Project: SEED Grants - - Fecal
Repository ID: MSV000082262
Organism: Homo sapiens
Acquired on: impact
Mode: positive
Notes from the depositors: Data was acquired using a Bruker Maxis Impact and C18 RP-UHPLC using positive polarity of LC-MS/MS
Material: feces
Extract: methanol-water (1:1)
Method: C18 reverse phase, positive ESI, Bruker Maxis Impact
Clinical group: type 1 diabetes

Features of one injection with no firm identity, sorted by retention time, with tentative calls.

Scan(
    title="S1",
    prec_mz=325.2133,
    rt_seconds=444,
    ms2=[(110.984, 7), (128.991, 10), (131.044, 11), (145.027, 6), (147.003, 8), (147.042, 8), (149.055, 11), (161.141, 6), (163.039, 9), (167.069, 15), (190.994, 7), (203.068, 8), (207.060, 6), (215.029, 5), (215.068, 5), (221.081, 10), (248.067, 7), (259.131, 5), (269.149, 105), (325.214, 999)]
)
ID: Mass differences fit C4H8 to 269.149. Fragments with one fitting formula: 161.141 C6H17N4O+. Ranked ion formulas (unconfirmed): C17H29N2O4+ 0.21.

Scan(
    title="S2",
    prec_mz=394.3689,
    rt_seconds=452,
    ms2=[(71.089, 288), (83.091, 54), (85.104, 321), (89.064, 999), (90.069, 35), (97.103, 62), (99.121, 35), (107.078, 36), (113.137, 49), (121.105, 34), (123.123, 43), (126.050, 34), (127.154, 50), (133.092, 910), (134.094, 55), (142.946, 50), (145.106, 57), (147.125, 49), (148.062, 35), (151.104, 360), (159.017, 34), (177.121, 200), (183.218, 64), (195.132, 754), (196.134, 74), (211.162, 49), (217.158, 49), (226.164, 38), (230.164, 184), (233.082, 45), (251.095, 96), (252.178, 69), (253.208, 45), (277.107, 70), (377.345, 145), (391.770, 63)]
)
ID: Mass differences fit NH3 to 377.345. Fragments with one fitting formula: 97.103 C7H13+.

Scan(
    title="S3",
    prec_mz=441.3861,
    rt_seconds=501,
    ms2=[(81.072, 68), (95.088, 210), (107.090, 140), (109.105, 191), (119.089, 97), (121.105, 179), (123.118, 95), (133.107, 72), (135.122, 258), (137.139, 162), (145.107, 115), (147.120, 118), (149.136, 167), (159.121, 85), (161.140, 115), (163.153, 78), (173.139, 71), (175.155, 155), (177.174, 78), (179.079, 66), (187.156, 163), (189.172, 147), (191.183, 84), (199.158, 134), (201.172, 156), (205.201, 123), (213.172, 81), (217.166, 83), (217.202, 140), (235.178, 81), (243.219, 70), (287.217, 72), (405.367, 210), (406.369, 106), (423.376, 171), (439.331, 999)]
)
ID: Mass differences fit H2O to 423.376, 2 H2O to 405.367. Fragments with one fitting formula: 161.140 C6H17N4O+, 123.118 C9H15+, 81.072 C6H9+.

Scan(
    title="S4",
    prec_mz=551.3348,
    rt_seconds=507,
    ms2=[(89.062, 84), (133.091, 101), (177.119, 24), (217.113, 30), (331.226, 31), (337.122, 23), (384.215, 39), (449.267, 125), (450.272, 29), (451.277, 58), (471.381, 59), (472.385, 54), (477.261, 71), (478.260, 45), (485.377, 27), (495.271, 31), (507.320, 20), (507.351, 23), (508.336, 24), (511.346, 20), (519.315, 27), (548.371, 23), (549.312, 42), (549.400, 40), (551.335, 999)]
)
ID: Mass differences fit C4H8 to 495.271, SO3 to 471.381.

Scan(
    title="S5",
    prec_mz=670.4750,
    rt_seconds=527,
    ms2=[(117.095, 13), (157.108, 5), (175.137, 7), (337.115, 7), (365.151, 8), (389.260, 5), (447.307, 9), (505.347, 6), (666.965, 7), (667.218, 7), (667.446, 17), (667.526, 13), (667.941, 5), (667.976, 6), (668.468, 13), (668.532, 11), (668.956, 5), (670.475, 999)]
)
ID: Best ion formula, uncertain: C35H70NNaO7P+. Another ion of the same compound would help confirm this.

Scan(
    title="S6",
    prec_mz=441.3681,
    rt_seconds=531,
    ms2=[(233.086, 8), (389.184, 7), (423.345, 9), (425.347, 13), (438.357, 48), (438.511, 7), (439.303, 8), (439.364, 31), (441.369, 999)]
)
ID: Best ion formula, uncertain: C30H49O2+. This scan alone may not settle the call.

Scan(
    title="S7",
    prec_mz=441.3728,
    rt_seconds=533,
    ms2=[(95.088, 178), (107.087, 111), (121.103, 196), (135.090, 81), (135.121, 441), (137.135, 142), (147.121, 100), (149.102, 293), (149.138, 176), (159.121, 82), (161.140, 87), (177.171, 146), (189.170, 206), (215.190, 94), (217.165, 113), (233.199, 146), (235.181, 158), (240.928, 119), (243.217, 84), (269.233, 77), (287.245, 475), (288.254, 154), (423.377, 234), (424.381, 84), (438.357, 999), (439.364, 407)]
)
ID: Fragments with one fitting formula: 161.140 C6H17N4O+, 107.087 C8H11+.

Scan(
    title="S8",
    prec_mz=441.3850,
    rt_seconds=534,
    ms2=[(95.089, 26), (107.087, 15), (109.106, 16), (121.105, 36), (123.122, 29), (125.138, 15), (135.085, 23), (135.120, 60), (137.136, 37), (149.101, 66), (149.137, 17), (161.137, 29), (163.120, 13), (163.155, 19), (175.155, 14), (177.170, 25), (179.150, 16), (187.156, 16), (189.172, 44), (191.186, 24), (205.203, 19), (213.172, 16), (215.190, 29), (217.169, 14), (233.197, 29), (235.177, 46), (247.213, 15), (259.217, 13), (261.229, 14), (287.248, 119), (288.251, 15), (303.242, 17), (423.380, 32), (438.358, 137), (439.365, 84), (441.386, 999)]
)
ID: Fragments with one fitting formula: 163.155 C6H19N4O+, 107.087 C8H11+.

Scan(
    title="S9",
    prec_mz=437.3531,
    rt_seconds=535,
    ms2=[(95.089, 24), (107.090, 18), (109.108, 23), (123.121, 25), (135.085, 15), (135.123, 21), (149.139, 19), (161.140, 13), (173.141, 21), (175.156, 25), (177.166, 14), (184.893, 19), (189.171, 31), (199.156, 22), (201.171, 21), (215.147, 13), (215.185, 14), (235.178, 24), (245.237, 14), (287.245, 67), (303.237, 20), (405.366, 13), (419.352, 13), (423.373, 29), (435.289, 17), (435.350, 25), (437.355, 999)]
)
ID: Fragments with one fitting formula: 161.140 C6H17N4O+, 149.139 C5H17N4O+.

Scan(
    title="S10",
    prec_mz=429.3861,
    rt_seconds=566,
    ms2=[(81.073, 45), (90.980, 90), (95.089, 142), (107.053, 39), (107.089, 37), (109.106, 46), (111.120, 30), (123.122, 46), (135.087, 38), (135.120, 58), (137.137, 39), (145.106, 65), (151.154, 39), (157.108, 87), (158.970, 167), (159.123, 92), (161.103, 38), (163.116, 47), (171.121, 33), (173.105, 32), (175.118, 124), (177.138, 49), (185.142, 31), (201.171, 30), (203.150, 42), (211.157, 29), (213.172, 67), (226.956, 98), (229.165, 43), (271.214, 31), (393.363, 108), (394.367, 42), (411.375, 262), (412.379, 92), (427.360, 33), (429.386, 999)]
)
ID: Mass differences fit H2O to 411.375, 2 H2O to 393.363.

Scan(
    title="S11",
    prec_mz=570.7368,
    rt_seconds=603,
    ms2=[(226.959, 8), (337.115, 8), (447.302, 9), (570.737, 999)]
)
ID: Likely inorganic or metal-containing ion. This scan alone may not settle the call.

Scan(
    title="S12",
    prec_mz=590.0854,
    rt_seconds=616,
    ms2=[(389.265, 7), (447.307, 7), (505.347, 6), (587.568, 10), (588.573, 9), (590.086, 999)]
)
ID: Likely inorganic or metal-containing ion. This scan alone may not settle the call.

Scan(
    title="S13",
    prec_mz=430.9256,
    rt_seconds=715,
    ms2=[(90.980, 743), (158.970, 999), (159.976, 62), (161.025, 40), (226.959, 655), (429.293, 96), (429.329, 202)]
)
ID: Likely inorganic or metal-containing ion.

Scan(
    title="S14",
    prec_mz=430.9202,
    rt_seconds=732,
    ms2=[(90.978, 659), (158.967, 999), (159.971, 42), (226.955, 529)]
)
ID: Probably not a sample metabolite as such: salt cluster ion, C6H6O12Na7+.

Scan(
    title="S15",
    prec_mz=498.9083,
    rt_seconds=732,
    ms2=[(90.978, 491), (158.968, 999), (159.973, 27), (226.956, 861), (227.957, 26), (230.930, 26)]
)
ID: Probably not a sample metabolite as such: salt cluster ion, C7H3O10F6Na6+.

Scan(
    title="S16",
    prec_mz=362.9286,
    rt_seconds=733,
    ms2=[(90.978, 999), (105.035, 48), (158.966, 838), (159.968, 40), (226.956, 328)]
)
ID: Probably not a sample metabolite as such: salt cluster ion, C5H5O10Na6+.
